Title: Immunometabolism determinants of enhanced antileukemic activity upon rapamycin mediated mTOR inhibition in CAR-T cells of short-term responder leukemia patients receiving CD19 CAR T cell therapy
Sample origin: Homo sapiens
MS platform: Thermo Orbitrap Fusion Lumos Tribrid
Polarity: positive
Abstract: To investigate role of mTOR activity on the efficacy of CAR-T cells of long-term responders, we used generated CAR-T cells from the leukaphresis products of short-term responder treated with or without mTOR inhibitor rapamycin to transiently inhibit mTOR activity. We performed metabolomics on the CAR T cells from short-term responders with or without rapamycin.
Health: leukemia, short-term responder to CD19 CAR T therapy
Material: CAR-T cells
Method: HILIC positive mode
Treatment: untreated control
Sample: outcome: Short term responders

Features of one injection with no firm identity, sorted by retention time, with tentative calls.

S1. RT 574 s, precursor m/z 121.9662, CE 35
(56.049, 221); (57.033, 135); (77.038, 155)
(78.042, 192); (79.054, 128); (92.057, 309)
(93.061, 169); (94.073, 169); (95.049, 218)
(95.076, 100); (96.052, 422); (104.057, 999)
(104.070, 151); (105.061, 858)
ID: Unassigned. The spectrum may be mixed.

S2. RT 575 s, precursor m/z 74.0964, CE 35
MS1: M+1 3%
(44.049, 12) (C2H6N+ (loss of C2H6)); (46.065, 185) (C2H8N+ (loss of C2H4)); (56.049, 17)
(60.115, 13); (74.096, 999) (C4H12N+ precursor)
ID: Composition C4H12N+; not identified further. Class: Organonitrogen compounds. Possibly formed in the source.

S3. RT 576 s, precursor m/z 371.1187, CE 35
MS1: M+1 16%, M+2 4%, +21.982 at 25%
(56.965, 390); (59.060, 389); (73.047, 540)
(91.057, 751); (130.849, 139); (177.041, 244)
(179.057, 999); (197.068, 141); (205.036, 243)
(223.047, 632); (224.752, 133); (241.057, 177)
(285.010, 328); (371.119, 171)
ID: Fragments with one fitting formula: 59.060 C2H7N2+.

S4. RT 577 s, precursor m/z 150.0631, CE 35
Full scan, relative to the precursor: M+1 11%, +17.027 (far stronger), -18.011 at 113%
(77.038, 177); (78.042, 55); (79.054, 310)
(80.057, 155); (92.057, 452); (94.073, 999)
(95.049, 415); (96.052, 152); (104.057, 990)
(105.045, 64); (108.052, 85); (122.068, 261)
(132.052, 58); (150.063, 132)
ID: Mass differences fit CO to 122.068, CH2O2 to 104.057.

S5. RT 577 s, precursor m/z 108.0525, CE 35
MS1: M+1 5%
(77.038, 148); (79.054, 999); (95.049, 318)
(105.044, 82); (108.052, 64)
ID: Unassigned.

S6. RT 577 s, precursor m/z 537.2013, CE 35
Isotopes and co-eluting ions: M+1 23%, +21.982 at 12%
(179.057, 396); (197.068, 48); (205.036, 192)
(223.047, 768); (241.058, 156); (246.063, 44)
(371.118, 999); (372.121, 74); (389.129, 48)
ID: Ranked ion formulas (unconfirmed): C24H33N4O8S+, score 0.10.

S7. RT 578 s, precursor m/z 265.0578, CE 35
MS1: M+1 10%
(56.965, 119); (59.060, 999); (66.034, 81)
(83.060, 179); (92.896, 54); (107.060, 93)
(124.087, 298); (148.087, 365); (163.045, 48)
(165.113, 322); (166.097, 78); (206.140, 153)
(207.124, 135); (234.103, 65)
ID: Ranked ion formulas (unconfirmed): C11H13N4S2+, score 0.82. Top candidate: [M+H]+ of C11H12N4S2. If C11H13N4S2+: fragments: 148.087 C8H10N3+, 124.087 C6H10N3+, 107.060 C6H7N2+, 83.060 C4H7N2+, 66.034 C4H4N+, 59.060 C2H7N2+.

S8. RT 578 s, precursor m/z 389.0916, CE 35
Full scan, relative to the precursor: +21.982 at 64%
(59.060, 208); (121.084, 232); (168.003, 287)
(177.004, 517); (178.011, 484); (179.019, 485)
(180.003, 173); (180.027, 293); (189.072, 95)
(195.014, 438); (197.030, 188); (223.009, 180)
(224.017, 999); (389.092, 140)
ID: Ranked ion formulas (unconfirmed): C17H17N4O5S+, score 0.68. Top candidate: [M+H]+ of C17H16N4O5S. If C17H17N4O5S+: peaks explained: 197.030 C6H5N4O4+, 59.060 C2H7N2+.
